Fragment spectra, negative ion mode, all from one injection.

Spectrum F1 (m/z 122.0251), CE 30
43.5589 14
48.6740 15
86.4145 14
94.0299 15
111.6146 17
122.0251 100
Composition C6H4NO2-; not identified further. A better scan would help confirm this. Retention time: 4.2 min.

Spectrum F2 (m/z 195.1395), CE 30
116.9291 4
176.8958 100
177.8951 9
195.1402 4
Best ion formula, uncertain: C12H19O2-. May be an in-source fragment. The spectrum may be mixed. Retention time: 4.2 min.

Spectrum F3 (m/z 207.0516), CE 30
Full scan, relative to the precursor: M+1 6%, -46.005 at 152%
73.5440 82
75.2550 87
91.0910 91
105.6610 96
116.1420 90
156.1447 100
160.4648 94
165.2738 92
Best ion formula, uncertain: C7H11O7-. Much of the strong signal is not assigned to this ion. Retention time: 4.2 min.

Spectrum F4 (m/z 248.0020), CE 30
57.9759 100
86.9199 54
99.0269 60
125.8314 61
Likely Clothianidin, CN=C(NCc1cnc(Cl)s1)N[N+](=O)[O-] (C6H8ClN5O2S, [M-H]-). Class: Azoles. Retention time: 4.2 min.
Ranked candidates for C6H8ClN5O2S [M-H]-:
  Clothianidin, CN=C(NCc1cnc(Cl)s1)N[N+](=O)[O-]: 90%
  something else: 10%
Peak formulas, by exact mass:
  m/z 57.9759 CNS-

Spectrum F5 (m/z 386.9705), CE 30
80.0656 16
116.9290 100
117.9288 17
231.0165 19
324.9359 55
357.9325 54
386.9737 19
Likely inorganic or metal-containing ion. Retention time: 4.3 min.

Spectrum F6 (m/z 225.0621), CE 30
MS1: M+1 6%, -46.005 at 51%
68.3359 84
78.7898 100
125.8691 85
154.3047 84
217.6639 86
Composition C7H13O8-; not identified further. A better scan would help confirm this. Much of the strong signal is not assigned to this ion. Retention time: 4.3 min.

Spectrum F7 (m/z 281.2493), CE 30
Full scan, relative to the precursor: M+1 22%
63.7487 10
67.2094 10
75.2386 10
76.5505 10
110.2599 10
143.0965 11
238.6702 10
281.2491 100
Composition C18H33O2-; not identified further. A better scan would help confirm this. Retention time: 4.3 min.

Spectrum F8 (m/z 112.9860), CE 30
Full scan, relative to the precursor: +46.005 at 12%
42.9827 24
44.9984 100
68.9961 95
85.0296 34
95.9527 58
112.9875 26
Composition C2F3O2-; not identified further. Much of the strong signal is not assigned to this ion. Retention time: 4.3 min.

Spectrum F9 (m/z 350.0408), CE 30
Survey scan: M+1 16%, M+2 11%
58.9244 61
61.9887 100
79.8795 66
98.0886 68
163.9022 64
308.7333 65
Likely inorganic or metal-containing ion. Retention time: 4.3 min.

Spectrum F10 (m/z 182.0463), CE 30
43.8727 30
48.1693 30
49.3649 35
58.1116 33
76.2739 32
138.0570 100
Composition C8H8NO4-; not identified further. A better scan would help confirm this. Much of the strong signal is not assigned to this ion. Retention time: 4.3 min.

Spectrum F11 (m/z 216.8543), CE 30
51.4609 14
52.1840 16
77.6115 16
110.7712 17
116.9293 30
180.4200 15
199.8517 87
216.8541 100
Likely inorganic or metal-containing ion. Retention time: 4.3 min.

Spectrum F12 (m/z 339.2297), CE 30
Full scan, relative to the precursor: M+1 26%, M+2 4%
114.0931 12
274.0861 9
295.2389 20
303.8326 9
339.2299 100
C18H31N2O4-; most likely C18H32N2O4 as [M-H]-. No structure assigned. Retention time: 4.3 min.
Ranked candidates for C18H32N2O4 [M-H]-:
  CCCCCCCCCCCC1=NCC[N+]1(CC(=O)[O-])CC(=O)O: 37%
  CCC(CC)(C(=O)O)C(=O)N1CCC(CC)(N2CCOCC2)CC1: 5%
  something else: 58%
Peak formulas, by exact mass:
  m/z 114.0931 C6H12NO-
  m/z 295.2389 C17H31N2O2- (CO2 lost)
  m/z 339.2299 precursor

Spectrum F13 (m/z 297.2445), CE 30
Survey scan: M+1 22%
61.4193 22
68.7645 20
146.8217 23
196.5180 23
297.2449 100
Best ion formula, uncertain: C18H33O3-. A better scan would help confirm this. Retention time: 4.3 min.

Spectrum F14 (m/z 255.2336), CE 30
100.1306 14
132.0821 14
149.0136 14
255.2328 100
Composition C16H31O2-; not identified further. The spectrum may be mixed. Retention time: 4.3 min.

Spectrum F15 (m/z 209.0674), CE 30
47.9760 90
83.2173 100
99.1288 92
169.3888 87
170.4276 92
Best ion formula, uncertain: C7H13O7-. This ion alone may not settle the call. Much of the strong signal is not assigned to this ion. The spectrum may be mixed. Retention time: 4.3 min.

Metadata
Sample origin: Chryseobacterium timonianum
Acquired on: Thermo Orbitrap Exploris 120
Treatment: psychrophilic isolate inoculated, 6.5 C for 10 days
Strain: isolate C5
Material: sterilized milk culture
Method: negative ion mode
Group: psychrophile
Sample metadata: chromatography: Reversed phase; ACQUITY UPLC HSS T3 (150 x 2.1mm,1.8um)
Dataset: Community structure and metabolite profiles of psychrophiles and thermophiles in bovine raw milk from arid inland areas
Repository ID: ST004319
